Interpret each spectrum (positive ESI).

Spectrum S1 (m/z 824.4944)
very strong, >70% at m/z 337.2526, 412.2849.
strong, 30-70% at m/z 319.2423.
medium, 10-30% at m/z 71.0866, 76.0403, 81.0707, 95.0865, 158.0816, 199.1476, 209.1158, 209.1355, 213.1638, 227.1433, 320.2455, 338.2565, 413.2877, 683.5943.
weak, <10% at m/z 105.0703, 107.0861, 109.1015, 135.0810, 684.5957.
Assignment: By mass alone: 158.0816 C7H12NO3+, 135.0810 C9H11O+, 109.1015 C8H13+, 107.0861 C8H11+, 105.0703 C8H9+, 95.0865 C7H11+, 81.0707 C6H9+, 76.0403 C2H6NO2+, 71.0866 C5H11+. Observed at 675 s.

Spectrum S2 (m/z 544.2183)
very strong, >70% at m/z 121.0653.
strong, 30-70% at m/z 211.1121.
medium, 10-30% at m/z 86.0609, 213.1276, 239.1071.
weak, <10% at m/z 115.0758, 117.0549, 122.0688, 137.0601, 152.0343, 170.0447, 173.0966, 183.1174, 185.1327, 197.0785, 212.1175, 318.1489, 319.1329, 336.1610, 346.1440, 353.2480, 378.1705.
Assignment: Tentative formulas, best first: C28H34NO10+ 0.75. Assuming C28H34NO10+: fragments: 378.1705 C23H24NO4+, 346.1440 C22H20NO3+, 336.1610 C21H22NO3+, 319.1329 C21H19O3+, 318.1489 C21H20NO2+, 239.1071 C16H15O2+, 213.1276 C15H17O+, 211.1121 C15H15O+, 185.1327 C14H17+, 183.1174 C14H15+, 173.0966 C12H13O+, 170.0447 C7H8NO4+, 152.0343 C7H6NO3+, 137.0601 C8H9O2+, 121.0653 C8H9O+, 117.0549 C5H9O3+, 115.0758 C6H11O2+, 86.0609 C4H8NO+. Observed at 674 s.

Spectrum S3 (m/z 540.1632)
very strong, >70% at m/z 105.0704 [C8H9+], 135.0809 [C9H11O+], 355.2626.
strong, 30-70% at m/z 73.0659 [C4H9O+], 115.0760 [C6H11O2+], 121.0656 [C8H9O+], 173.0964 [C12H13O+], 185.1338 [C14H17+], 207.1028 [C12H15O3+], 227.0834 [C13H16KO+], 229.0816, 239.1075 [C16H15O2+], 337.2537, 427.3235, 467.3162, 524.1882.
medium, 10-30% at m/z 101.0606 [C5H9O2+], 213.1289 [C15H17O+], 228.0878, 267.1355 [C13H24KO3+], 356.2667, 436.1741.
Assignment: C26H31KNO9+; most likely C26H31NO9 as [M+K]+. No structure assigned. This ion alone may not settle the call. Observed at 674 s.

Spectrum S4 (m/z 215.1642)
very strong, >70% at m/z 81.0708 [C6H9+], 95.0863 [C7H11+], 137.1329 [C10H17+ (C2H6O3 lost)], 155.1431 [C10H19O+ (C2H4O2 lost)].
medium, 10-30% at m/z 67.0553 [C5H7+], 69.0709 [C5H9+], 101.0604 [C5H9O2+], 138.1361, 139.1121 [C9H15O+ (C3H8O2 lost)], 161.1326 [C12H17+ (3 H2O lost)].
weak, <10% at m/z 73.0658 [C4H9O+], 82.0741, 83.0499 [C5H7O+], 83.0864 [C6H11+], 87.0448 [C4H7O2+], 96.0896, 97.1020 [C7H13+], 99.0812, 101.0240 [C4H5O3+], 117.0551 [C5H9O3+ (C7H14 lost)], 156.1469, 179.1431 [C12H19O+ (2 H2O lost)].
Assignment: C12H23O3+; most likely C12H22O3 as [M+H]+. No structure assigned. Observed at 673 s.

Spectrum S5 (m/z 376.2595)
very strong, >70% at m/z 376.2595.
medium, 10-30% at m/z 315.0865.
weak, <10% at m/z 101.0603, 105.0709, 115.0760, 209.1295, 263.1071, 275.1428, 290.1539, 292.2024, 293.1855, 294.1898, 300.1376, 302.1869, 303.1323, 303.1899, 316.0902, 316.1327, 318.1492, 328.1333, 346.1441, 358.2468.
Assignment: Ion formula probably C21H34N3O3+. A better scan would help confirm this. Observed at 672 s.

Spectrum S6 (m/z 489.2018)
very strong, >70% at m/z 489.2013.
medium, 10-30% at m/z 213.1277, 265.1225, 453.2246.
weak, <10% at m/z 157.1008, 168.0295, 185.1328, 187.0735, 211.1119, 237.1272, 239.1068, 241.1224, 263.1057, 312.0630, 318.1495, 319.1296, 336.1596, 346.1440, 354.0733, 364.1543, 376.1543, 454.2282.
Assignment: No confident match or formula. Observed at 671 s.

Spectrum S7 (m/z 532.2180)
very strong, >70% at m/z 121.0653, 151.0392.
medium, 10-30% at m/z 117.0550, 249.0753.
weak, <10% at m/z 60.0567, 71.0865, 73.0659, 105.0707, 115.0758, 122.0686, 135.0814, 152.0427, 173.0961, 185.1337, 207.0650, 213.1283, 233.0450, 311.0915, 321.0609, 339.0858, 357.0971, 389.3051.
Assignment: Tentative formulas, best first: C27H34NO10+ 0.73. Assuming C27H34NO10+: peaks explained: 357.0971 C19H17O7+, 339.0858 C19H15O6+, 311.0915 C18H15O5+, 249.0753 C13H13O5+, 233.0450 C12H9O5+, 151.0392 C8H7O3+, 121.0653 C8H9O+, 117.0550 C5H9O3+, 115.0758 C6H11O2+, 105.0707 C8H9+. Observed at 673 s.

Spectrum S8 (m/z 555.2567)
very strong, >70% at m/z 555.2559 [precursor].
strong, 30-70% at m/z 121.0653 [C8H9O+].
medium, 10-30% at m/z 105.0705 [C8H9+], 227.0834, 337.2530 [C24H33O+], 412.2849, 413.2879.
weak, <10% at m/z 89.0604 [C4H9O2+], 101.0603 [C5H9O2+], 135.0806 [C9H11O+], 173.0964 [C12H13O+], 209.1327 [C16H17+], 227.1432 [C16H19O+], 229.0812, 319.2429 [C24H31+], 320.2469, 337.1412 [C19H22NaO4+], 338.2567, 355.2630, 414.2935, 429.3010, 495.2352 [C27H36NaO7+ (C2H4O2 lost)].
Assignment: C29H40NaO9+; most likely C29H40O9 as [M+Na]+. No structure assigned. Observed at 674 s.

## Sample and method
Organism or sample type: Fusarium fujikuroi
Acquired on: Q Exactive
Medium: low-nitrogen ICI medium (6 mM NH4NO3)
Material: culture extract
Treatment: unconditioned medium control
Project: Fusarium
Keywords: Co-Culture 10% ICI 100% ICI
